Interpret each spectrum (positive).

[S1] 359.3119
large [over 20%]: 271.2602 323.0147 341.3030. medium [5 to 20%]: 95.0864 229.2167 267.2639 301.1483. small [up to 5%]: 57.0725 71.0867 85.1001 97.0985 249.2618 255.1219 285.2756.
Tentatively the lipid MG 18:0 (C21H42O4, [M+H]+). A better scan would help confirm this. Estimated probability 0.69. Retention time: 24.4 min.
Assigned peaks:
  m/z 341.3030 C21H41O3+ (H2O lost)
  m/z 229.2167 C14H29O2+
  m/z 95.0864 C7H11+

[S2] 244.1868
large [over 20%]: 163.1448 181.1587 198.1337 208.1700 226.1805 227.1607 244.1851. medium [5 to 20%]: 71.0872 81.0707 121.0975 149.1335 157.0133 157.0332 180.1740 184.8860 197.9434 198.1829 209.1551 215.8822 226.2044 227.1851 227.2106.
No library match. No formula scored well. Precursor loses NH3 to 227.1607, CH2O2 to 198.1829. By mass alone: 81.0707 C6H9+. Retention time: 24.7 min.

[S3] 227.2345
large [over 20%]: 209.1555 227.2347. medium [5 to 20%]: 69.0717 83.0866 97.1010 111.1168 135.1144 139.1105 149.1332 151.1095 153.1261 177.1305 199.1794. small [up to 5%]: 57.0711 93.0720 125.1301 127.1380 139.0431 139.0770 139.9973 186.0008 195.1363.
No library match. No formula scored well. Retention time: 25.0 min.

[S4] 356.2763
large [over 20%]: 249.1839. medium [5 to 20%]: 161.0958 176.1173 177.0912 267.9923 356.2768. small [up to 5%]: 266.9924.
Ion formula probably C20H38NO4+. A better scan would help confirm this. Much of the strong signal is not assigned to this ion. Retention time: 25.3 min.

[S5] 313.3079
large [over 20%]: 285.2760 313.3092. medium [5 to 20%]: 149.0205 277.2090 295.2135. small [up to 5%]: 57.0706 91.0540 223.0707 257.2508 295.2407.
Ion formula probably C20H41O2+. A better scan would help confirm this. Retention time: 25.5 min.

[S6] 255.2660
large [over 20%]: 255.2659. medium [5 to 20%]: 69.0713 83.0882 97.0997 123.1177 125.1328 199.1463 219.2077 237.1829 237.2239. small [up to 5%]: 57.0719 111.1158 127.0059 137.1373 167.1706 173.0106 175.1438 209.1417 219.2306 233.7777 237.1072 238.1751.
Ion formula probably C17H35O+. Retention time: 26.1 min.

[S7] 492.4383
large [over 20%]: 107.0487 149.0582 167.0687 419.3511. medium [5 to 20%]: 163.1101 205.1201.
Composition C31H58NO3+; not identified further. This ion alone may not settle the call. Much of the strong signal is not assigned to this ion. Retention time: 28.4 min.

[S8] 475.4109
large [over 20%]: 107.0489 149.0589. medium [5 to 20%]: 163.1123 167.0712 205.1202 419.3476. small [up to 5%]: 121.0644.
[M+H]+ of C31H54O3; a weak lead is octadecyl 3-(3-tert-butyl-4-hydroxyphenyl)propanoate, CCCCCCCCCCCCCCCCCCOC(=O)CCc1ccc(O)c(C(C)(C)C)c1 or something close to it. Class: Fatty Acyls. Estimated probability 0.52. Retention time: 28.4 min.
Assigned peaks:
  m/z 163.1123 C11H15O+
  m/z 149.0589 C9H9O2+
  m/z 107.0489 C7H7O+
Chance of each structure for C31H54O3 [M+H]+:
  octadecyl 3-(3-tert-butyl-4-hydroxyphenyl)propanoate, CCCCCCCCCCCCCCCCCCOC(=O)CCc1ccc(O)c(C(C)(C)C)c1, p=0.43
  tetradecyl 3-(3,5-ditert-butyl-4-hydroxyphenyl)propanoate, CCCCCCCCCCCCCCOC(=O)CCc1cc(C(C)(C)C)c(O)c(C(C)(C)C)c1, p=0.04
  something else, p=0.53

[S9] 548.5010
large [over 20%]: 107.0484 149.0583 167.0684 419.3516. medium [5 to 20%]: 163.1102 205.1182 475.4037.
Composition C35H66NO3+; not identified further. A better scan would help confirm this. Retention time: 29.4 min.

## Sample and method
Organism: Aspergillus sydowii
Acquired on: TripleTOF 5600
Sample: strain: EXF-12860; time: 4 days; method: TripleTOF 5600+ positive, Phenyl-Hexyl nanoLC; treatment: 5.13 M NaCl; material: culture supernatant
Data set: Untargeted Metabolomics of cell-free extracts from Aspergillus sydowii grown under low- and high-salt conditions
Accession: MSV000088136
